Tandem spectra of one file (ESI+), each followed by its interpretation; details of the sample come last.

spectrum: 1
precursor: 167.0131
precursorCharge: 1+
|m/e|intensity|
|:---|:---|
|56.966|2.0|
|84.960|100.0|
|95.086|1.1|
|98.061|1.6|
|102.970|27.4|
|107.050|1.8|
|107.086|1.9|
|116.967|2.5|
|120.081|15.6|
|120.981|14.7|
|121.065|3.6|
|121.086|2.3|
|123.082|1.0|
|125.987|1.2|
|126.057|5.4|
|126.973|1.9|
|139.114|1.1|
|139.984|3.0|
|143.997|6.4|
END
Likely calcium adduct ion: CaC5H7N2O2+. Estimated probability 0.86. It comes off at 163 s.

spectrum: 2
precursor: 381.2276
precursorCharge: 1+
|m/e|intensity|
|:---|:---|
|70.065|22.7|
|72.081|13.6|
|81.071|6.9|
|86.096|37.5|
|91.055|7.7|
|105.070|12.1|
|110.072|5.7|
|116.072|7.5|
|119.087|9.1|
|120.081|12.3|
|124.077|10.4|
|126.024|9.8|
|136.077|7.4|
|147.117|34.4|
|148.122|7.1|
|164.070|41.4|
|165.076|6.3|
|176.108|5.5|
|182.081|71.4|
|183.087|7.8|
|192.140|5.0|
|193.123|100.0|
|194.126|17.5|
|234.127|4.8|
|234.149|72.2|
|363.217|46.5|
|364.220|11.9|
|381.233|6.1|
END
Neutral losses: H2O to 363.217. By mass alone: 147.117 C11H15+, 120.081 C8H10N+, 105.070 C8H9+, 91.055 C7H7+, 86.096 C5H12N+, 81.071 C6H9+, 72.081 C4H10N+, 70.065 C4H8N+. It comes off at 163 s.

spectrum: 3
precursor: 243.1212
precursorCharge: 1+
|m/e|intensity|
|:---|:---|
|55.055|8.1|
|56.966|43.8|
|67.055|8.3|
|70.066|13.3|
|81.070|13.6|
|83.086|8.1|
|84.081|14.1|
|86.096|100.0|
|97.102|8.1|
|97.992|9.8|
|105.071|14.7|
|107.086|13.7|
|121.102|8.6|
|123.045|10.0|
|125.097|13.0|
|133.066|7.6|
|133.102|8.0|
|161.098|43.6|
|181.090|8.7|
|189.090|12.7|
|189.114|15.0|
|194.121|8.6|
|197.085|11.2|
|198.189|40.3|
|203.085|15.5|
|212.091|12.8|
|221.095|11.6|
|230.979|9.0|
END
Neutral losses: 3 H2O to 189.090. By mass alone: 133.102 C10H13+, 107.086 C8H11+, 105.071 C8H9+, 97.102 C7H13+, 86.096 C5H12N+, 84.081 C5H10N+, 83.086 C6H11+, 81.070 C6H9+, 70.066 C4H8N+, 67.055 C5H7+, 55.055 C4H7+. It comes off at 164 s.

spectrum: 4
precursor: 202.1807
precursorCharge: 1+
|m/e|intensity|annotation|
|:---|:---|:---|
|57.070|28.3|C4H9+|
|60.045|8.4|C2H6NO+|
|71.086|21.7|C5H11+|
|72.045|6.2|C3H6NO+|
|81.071|5.3|C6H9+|
|84.045|20.1|C4H6NO+|
|84.960|8.5||
|86.097|20.2|C5H12N+|
|90.055|41.0|C3H8NO2+|
|114.056|6.1||
|126.055|37.4||
|132.104|4.0||
|138.048|4.5||
|138.057|25.4||
|142.159|43.4|C9H20N+|
|147.118|4.5||
|152.847|4.2||
|160.063|4.8||
|162.010|6.5||
|184.135|5.1||
|202.180|100.0|C11H24NO2+ (precursor)|
END
C11H24NO2+; most likely C11H23NO2 as [M+H]+. No structure assigned. Estimated probability 0.85. It comes off at 165 s.

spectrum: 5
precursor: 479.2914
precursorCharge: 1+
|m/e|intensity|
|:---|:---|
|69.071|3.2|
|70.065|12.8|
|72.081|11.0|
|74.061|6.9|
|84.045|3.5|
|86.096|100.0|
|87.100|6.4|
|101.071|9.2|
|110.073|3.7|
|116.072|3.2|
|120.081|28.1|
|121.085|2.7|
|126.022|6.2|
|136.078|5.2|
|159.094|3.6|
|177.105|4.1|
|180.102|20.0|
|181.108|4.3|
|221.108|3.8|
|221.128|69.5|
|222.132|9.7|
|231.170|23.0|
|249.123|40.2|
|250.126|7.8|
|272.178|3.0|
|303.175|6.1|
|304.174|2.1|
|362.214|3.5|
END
By mass alone: 120.081 C8H10N+, 101.071 C4H9N2O+, 86.096 C5H12N+, 74.061 C3H8NO+, 72.081 C4H10N+, 70.065 C4H8N+. It comes off at 165 s.

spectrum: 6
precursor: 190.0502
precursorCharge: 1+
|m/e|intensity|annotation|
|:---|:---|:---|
|73.065|7.9||
|101.060|6.8||
|105.963|2.5||
|116.050|1.3||
|116.966|7.5||
|121.966|1.7||
|139.982|8.4||
|144.045|2.3||
|146.060|1.7||
|162.055|100.0|C9H8NO2+|
|162.091|1.6||
|163.058|12.4||
|167.977|14.1||
|168.037|1.7||
|190.050|72.9|C10H8NO3+ (precursor)|
END
[M+H]+ of C10H7NO3; best candidate, uncertain: Kynurenic acid, O=C(O)c1cc(=O)c2ccccc2[nH]1. Estimated probability 0.53. It comes off at 165 s.
Candidates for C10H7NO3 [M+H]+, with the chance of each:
- 0.53 Kynurenic acid, O=C(O)c1cc(=O)c2ccccc2[nH]1
- 0.05 8-hydroxy-2-quinolinecarboxylic acid, O=C(O)c1ccc2cccc(O)c2n1
- 0.42 other

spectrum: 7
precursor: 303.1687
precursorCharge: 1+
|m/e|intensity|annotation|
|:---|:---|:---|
|70.066|1.2||
|72.082|1.2||
|86.096|1.8||
|96.082|2.2||
|120.081|2.0||
|124.076|24.7|C7H10NO+|
|125.079|2.2||
|138.091|4.0||
|180.102|100.0|C10H14NO2+|
|181.105|14.0||
|258.111|1.7||
|263.107|1.3||
|285.123|1.9||
|303.168|3.9|C17H23N2O3+ (precursor)|
END
Best ion formula, uncertain: C17H23N2O3+. Estimated probability 0.53. It comes off at 166 s.

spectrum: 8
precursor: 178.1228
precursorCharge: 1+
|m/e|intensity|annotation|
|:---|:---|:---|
|55.019|1.7||
|56.966|3.3||
|58.066|19.3|C3H8N+|
|59.074|1.1||
|88.022|6.8||
|91.055|15.4|C7H7+|
|95.050|1.0||
|105.071|2.9||
|110.097|0.9||
|113.965|0.9||
|119.049|57.7|C8H7O+|
|119.087|1.7||
|120.053|5.3||
|120.082|3.2||
|121.066|1.7||
|121.089|1.1||
|133.066|3.0||
|133.103|4.7||
|138.093|2.8||
|147.046|11.1||
|152.072|1.1||
|155.977|4.2||
|161.062|7.4||
|161.099|3.6||
|168.037|11.5||
|172.955|4.8||
|174.987|2.6||
|178.123|100.0|C11H16NO+ (precursor)|
END
C11H16NO+; most likely C11H15NO as [M+H]+. No structure assigned. This scan alone may not settle the call. Estimated probability 0.91. It comes off at 166 s.

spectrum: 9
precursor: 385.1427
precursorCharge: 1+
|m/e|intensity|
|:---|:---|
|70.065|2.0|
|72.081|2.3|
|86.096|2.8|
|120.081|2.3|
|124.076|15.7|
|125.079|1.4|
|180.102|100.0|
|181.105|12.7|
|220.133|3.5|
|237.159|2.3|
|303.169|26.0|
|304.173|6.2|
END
Tentative formulas, best first: C17H25N2O6S+ (90% of fragment height). It comes off at 166 s.

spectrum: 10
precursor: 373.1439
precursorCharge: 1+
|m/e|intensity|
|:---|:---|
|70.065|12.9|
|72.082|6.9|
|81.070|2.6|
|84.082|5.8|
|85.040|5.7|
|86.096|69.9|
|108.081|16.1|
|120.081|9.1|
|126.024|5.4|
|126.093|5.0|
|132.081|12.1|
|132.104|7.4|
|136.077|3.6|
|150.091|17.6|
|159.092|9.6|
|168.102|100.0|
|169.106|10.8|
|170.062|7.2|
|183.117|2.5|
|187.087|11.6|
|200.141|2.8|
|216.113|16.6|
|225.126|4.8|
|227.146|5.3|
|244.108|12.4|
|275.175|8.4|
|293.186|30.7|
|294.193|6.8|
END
By mass alone: 159.092 C10H11N2+, 132.081 C9H10N+, 120.081 C8H10N+, 108.081 C7H10N+, 86.096 C5H12N+, 85.040 C3H5N2O+, 84.082 C5H10N+, 72.082 C4H10N+, 70.065 C4H8N+. It comes off at 167 s.

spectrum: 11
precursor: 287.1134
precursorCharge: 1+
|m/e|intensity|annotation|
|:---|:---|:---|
|81.071|1.9||
|86.097|4.9||
|93.071|2.0||
|107.087|1.6||
|121.066|2.8||
|130.065|6.2|C9H8N+|
|131.070|1.5||
|147.119|1.9||
|157.076|6.8|C10H9N2+|
|175.087|100.0|C10H11N2O+|
|176.090|12.9||
|184.090|4.8||
|186.103|12.6|C11H12N3+|
|187.110|2.1||
|202.101|4.5||
|217.122|3.2||
|230.061|2.2||
|230.071|3.3||
|230.092|68.8|C12H12N3O2+|
|231.095|10.8||
|235.136|2.3||
|243.087|8.7|C12H11N4O2+|
|255.087|5.2|C13H11N4O2+|
|257.103|8.0|C13H13N4O2+|
|258.109|1.7||
|271.209|1.7||
|273.098|27.1|C13H13N4O3+|
|274.101|4.7||
END
Best ion formula, uncertain: C14H15N4O3+. Estimated probability 0.88. It comes off at 167 s.

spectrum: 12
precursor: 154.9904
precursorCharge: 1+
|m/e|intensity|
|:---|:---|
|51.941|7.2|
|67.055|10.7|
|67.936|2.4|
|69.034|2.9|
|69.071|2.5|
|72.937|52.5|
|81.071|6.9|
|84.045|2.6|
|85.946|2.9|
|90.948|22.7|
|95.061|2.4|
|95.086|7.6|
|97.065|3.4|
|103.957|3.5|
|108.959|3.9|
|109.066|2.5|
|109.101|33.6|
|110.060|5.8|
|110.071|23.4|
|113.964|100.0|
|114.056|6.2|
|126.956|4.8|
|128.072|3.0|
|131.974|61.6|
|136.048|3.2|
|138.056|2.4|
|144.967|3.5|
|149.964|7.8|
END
Likely inorganic or metal-containing ion. Estimated probability 0.80. It comes off at 167 s.

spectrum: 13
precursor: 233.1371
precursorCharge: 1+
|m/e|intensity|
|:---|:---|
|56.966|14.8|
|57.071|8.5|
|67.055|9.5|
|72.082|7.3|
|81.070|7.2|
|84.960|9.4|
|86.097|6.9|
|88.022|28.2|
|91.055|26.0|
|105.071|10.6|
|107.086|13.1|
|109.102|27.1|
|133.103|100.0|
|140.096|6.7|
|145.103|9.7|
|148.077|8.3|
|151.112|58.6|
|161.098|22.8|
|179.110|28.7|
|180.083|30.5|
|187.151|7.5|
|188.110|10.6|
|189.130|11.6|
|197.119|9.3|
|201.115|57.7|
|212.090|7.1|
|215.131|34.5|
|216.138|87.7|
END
Best ion formula, uncertain: C11H21O5+. Much of the strong signal is not assigned to this ion. It comes off at 168 s.

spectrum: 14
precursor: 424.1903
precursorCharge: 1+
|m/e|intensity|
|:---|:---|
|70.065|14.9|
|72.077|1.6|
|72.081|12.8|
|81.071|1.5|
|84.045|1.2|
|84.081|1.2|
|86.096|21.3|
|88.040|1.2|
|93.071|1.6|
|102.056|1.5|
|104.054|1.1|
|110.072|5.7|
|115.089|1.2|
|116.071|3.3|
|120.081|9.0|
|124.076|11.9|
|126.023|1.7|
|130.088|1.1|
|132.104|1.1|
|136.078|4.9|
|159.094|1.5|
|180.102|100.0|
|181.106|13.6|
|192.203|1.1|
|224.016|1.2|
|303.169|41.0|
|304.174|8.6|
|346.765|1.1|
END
Tentative formulas, best first: C20H30N3O5S+ (92% of fragment height). By mass alone: 120.081 C8H10N+, 86.096 C5H12N+, 72.081 C4H10N+, 70.065 C4H8N+. It comes off at 168 s.

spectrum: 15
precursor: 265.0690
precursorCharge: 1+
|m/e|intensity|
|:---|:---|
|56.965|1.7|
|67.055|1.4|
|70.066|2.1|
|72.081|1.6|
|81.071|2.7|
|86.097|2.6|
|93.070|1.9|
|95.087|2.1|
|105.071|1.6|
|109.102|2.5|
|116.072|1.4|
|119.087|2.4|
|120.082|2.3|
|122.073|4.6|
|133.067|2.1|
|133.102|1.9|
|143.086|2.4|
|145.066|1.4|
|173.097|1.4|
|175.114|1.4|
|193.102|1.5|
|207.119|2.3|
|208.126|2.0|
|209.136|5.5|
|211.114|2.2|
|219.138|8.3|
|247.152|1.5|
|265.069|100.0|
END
The ion is C12H10N4NaO2+. This ion alone may not settle the call. It comes off at 168 s.

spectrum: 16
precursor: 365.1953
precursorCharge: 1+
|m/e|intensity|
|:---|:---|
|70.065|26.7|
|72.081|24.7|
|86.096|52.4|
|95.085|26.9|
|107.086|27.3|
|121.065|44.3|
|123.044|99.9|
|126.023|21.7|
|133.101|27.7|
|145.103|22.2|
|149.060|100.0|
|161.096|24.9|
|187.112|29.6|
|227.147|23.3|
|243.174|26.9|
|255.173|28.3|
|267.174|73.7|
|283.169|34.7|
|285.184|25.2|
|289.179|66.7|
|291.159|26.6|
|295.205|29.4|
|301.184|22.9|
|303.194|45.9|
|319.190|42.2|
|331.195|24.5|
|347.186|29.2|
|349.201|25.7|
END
Neutral losses: H2O to 347.186, CH2O2 to 319.190. By mass alone: 133.101 C10H13+, 107.086 C8H11+, 95.085 C7H11+, 86.096 C5H12N+, 72.081 C4H10N+, 70.065 C4H8N+. It comes off at 169 s.

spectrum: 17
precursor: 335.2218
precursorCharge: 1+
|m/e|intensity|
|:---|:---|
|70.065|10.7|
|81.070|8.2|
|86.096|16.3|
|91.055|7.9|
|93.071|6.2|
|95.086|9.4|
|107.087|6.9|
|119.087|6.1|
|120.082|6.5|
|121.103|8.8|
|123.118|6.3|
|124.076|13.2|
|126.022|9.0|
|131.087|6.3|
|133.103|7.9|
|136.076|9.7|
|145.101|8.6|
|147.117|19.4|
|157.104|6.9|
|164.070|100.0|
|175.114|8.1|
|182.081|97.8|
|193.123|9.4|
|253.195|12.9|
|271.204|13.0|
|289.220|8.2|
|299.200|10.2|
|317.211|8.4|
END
Neutral losses: 2 H2O to 299.200, CH2O2 + H2O to 271.204. By mass alone: 147.117 C11H15+, 145.101 C11H13+, 107.087 C8H11+, 95.086 C7H11+, 91.055 C7H7+, 86.096 C5H12N+, 81.070 C6H9+, 70.065 C4H8N+. It comes off at 171 s.

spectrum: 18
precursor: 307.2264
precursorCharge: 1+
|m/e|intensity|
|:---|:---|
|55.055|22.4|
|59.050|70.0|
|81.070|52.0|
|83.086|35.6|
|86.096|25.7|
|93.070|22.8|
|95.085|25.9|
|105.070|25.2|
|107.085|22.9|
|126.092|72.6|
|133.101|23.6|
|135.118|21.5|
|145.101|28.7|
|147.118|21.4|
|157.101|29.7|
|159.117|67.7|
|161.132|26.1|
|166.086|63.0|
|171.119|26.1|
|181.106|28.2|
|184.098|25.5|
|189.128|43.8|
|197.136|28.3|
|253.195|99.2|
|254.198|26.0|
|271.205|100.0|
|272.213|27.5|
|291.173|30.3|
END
Neutral losses: 2 H2O to 271.205, 3 H2O to 253.195. By mass alone: 161.132 C12H17+, 159.117 C12H15+, 145.101 C11H13+, 133.101 C10H13+, 107.085 C8H11+, 105.070 C8H9+, 95.085 C7H11+, 93.070 C7H9+, 86.096 C5H12N+, 83.086 C6H11+, 81.070 C6H9+, 59.050 C3H7O+, 55.055 C4H7+. It comes off at 172 s.

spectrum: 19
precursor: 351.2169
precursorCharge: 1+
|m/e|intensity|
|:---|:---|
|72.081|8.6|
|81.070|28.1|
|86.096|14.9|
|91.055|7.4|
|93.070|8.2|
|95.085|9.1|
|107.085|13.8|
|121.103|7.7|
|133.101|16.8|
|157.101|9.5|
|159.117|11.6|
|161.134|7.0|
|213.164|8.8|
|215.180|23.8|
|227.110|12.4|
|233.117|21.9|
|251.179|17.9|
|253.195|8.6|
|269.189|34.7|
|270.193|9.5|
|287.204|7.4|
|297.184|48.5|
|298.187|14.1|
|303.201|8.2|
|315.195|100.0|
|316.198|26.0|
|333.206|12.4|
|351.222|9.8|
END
Neutral losses: H2O to 333.206, 2 H2O to 315.195, 3 H2O to 297.184. By mass alone: 159.117 C12H15+, 157.101 C12H13+, 133.101 C10H13+, 107.085 C8H11+, 95.085 C7H11+, 93.070 C7H9+, 91.055 C7H7+, 86.096 C5H12N+, 81.070 C6H9+, 72.081 C4H10N+. It comes off at 173 s.

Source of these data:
Species: Mus musculus
Instrument: Q-Exactive
Study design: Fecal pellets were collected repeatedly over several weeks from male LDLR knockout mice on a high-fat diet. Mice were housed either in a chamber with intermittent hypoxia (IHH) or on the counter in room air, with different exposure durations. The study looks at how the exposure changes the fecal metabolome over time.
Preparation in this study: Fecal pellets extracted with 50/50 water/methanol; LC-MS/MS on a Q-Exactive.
Extract: 50/50 water/methanol
Dose: 8 weeks
Material: feces
Genotype: LDLR knockout
Latitude and longitude as deposited: 32.84 N, 117.26 W
Setting: In chamber
Medium: high-fat diet
Time: collection 2
Treatment: intermittent hypoxia (IHH)
Cage: 2
Project: Mouse Fecal Metabolites
Tags: Mouse, Fecal, Feces
